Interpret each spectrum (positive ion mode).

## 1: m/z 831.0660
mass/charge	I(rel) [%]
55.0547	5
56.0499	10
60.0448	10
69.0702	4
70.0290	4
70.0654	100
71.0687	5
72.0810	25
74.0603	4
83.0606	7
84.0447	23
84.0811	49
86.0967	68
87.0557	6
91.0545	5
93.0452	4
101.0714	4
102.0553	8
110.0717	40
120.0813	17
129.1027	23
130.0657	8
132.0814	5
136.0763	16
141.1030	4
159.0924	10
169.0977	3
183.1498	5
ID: By mass alone: 159.0924 C10H11N2+, 136.0763 C8H10NO+, 130.0657 C9H8N+, 129.1027 C6H13N2O+, 120.0813 C8H10N+, 102.0553 C4H8NO2+, 91.0545 C7H7+, 87.0557 C3H7N2O+, 86.0967 C5H12N+, 84.0811 C5H10N+, 84.0447 C4H6NO+, 83.0606 C4H7N2+, 72.0810 C4H10N+, 70.0654 C4H8N+, 60.0448 C2H6NO+, 56.0499 C3H6N+, 55.0547 C4H7+. Commonly read as 136.0763 (tyrosine immonium), 120.0813 (phenylalanine immonium), 86.0967 (leucine or isoleucine immonium), though other structures fit. Retention 4.9 min.

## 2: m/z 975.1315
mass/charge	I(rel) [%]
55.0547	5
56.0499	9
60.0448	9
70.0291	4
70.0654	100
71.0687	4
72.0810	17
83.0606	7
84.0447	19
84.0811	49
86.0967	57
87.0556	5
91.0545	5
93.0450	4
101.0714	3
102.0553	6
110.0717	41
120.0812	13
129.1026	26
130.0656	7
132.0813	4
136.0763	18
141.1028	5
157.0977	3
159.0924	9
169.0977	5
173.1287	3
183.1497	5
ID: By mass alone: 159.0924 C10H11N2+, 136.0763 C8H10NO+, 130.0656 C9H8N+, 120.0812 C8H10N+, 102.0553 C4H8NO2+, 91.0545 C7H7+, 86.0967 C5H12N+, 84.0811 C5H10N+, 84.0447 C4H6NO+, 83.0606 C4H7N2+, 72.0810 C4H10N+, 70.0654 C4H8N+, 60.0448 C2H6NO+, 56.0499 C3H6N+. Commonly read as 136.0763 (tyrosine immonium), 86.0967 (leucine or isoleucine immonium), 84.0811 (lysine or pipecolate immonium), though other structures fit. Retention 5.0 min.

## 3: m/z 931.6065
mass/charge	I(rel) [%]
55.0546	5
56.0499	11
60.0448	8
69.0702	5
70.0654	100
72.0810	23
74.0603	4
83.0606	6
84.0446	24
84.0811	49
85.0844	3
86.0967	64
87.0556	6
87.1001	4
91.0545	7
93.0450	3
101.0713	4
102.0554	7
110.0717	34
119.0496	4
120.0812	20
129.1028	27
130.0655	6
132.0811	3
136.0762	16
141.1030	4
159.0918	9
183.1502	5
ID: By mass alone: 159.0918 C10H11N2+, 136.0762 C8H10NO+, 130.0655 C9H8N+, 129.1028 C6H13N2O+, 120.0812 C8H10N+, 110.0717 C5H8N3+, 102.0554 C4H8NO2+, 91.0545 C7H7+, 87.0556 C3H7N2O+, 86.0967 C5H12N+, 84.0811 C5H10N+, 84.0446 C4H6NO+, 83.0606 C4H7N2+, 72.0810 C4H10N+, 70.0654 C4H8N+, 60.0448 C2H6NO+, 56.0499 C3H6N+. Commonly read as 136.0762 (tyrosine immonium), 120.0812 (phenylalanine immonium), 110.0717 (histidine immonium), though other structures fit. Retention 5.0 min.

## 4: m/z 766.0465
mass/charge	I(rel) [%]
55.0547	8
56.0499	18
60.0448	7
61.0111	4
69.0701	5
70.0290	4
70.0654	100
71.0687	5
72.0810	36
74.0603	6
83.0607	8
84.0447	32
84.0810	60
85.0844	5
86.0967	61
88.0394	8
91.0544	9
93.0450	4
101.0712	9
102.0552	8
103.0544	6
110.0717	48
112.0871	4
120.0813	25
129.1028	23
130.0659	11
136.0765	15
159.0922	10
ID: By mass alone: 159.0922 C10H11N2+, 136.0765 C8H10NO+, 130.0659 C9H8N+, 129.1028 C6H13N2O+, 120.0813 C8H10N+, 110.0717 C5H8N3+, 103.0544 C8H7+, 102.0552 C4H8NO2+, 101.0712 C4H9N2O+, 91.0544 C7H7+, 88.0394 C3H6NO2+, 86.0967 C5H12N+, 84.0810 C5H10N+, 84.0447 C4H6NO+, 83.0607 C4H7N2+, 74.0603 C3H8NO+, 72.0810 C4H10N+, 70.0654 C4H8N+, 60.0448 C2H6NO+, 56.0499 C3H6N+, 55.0547 C4H7+. Commonly read as 136.0765 (tyrosine immonium), 120.0813 (phenylalanine immonium), 110.0717 (histidine immonium), though other structures fit. Retention 5.0 min.

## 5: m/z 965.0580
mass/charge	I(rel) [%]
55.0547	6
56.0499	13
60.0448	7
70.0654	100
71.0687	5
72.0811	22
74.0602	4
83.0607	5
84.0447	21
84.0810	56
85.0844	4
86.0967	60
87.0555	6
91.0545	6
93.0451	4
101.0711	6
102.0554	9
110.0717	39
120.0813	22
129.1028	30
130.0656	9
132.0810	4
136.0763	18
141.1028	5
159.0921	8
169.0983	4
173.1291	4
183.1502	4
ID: By mass alone: 159.0921 C10H11N2+, 141.1028 C7H13N2O+, 136.0763 C8H10NO+, 130.0656 C9H8N+, 129.1028 C6H13N2O+, 120.0813 C8H10N+, 102.0554 C4H8NO2+, 101.0711 C4H9N2O+, 91.0545 C7H7+, 87.0555 C3H7N2O+, 86.0967 C5H12N+, 84.0810 C5H10N+, 84.0447 C4H6NO+, 83.0607 C4H7N2+, 72.0811 C4H10N+, 70.0654 C4H8N+, 60.0448 C2H6NO+, 56.0499 C3H6N+, 55.0547 C4H7+. Commonly read as 136.0763 (tyrosine immonium), 120.0813 (phenylalanine immonium), 86.0967 (leucine or isoleucine immonium), though other structures fit. Retention 5.0 min.

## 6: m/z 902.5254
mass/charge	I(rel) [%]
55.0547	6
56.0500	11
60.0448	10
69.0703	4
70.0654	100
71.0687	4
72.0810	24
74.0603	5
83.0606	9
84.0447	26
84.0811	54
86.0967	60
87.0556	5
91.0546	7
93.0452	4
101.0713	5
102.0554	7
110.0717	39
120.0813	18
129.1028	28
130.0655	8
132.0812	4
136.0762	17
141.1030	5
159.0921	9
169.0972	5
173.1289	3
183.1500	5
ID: By mass alone: 159.0921 C10H11N2+, 136.0762 C8H10NO+, 130.0655 C9H8N+, 129.1028 C6H13N2O+, 120.0813 C8H10N+, 102.0554 C4H8NO2+, 101.0713 C4H9N2O+, 91.0546 C7H7+, 87.0556 C3H7N2O+, 86.0967 C5H12N+, 84.0811 C5H10N+, 84.0447 C4H6NO+, 83.0606 C4H7N2+, 72.0810 C4H10N+, 70.0654 C4H8N+, 60.0448 C2H6NO+, 56.0500 C3H6N+, 55.0547 C4H7+. Commonly read as 136.0762 (tyrosine immonium), 120.0813 (phenylalanine immonium), 86.0967 (leucine or isoleucine immonium), though other structures fit. Retention 5.0 min.

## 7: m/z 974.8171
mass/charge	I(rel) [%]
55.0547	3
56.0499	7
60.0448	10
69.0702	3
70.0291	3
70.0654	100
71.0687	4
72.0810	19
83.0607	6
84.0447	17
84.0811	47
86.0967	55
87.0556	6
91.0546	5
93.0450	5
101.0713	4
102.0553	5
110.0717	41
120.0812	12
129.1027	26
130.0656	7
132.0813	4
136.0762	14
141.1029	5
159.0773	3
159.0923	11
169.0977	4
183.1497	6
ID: By mass alone: 159.0923 C10H11N2+, 141.1029 C7H13N2O+, 136.0762 C8H10NO+, 130.0656 C9H8N+, 129.1027 C6H13N2O+, 120.0812 C8H10N+, 110.0717 C5H8N3+, 102.0553 C4H8NO2+, 91.0546 C7H7+, 87.0556 C3H7N2O+, 86.0967 C5H12N+, 84.0811 C5H10N+, 84.0447 C4H6NO+, 83.0607 C4H7N2+, 72.0810 C4H10N+, 70.0654 C4H8N+, 60.0448 C2H6NO+, 56.0499 C3H6N+. Commonly read as 110.0717 (histidine immonium), 86.0967 (leucine or isoleucine immonium), 84.0811 (lysine or pipecolate immonium), though other structures fit. Retention 5.0 min.

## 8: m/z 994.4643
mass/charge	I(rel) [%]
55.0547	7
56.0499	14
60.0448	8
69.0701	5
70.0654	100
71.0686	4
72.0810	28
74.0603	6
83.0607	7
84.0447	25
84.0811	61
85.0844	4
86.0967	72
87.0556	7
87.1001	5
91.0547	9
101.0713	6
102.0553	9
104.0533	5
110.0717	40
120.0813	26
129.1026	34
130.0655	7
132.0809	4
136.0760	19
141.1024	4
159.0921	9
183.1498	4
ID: By mass alone: 159.0921 C10H11N2+, 130.0655 C9H8N+, 129.1026 C6H13N2O+, 120.0813 C8H10N+, 102.0553 C4H8NO2+, 101.0713 C4H9N2O+, 91.0547 C7H7+, 87.0556 C3H7N2O+, 86.0967 C5H12N+, 84.0811 C5H10N+, 84.0447 C4H6NO+, 83.0607 C4H7N2+, 74.0603 C3H8NO+, 72.0810 C4H10N+, 70.0654 C4H8N+, 69.0701 C5H9+, 60.0448 C2H6NO+, 56.0499 C3H6N+, 55.0547 C4H7+. Commonly read as 120.0813 (phenylalanine immonium), 86.0967 (leucine or isoleucine immonium), 84.0811 (lysine or pipecolate immonium), though other structures fit. Retention 5.0 min.

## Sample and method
Source: Mus musculus
Acquired on: Q Exactive
Study: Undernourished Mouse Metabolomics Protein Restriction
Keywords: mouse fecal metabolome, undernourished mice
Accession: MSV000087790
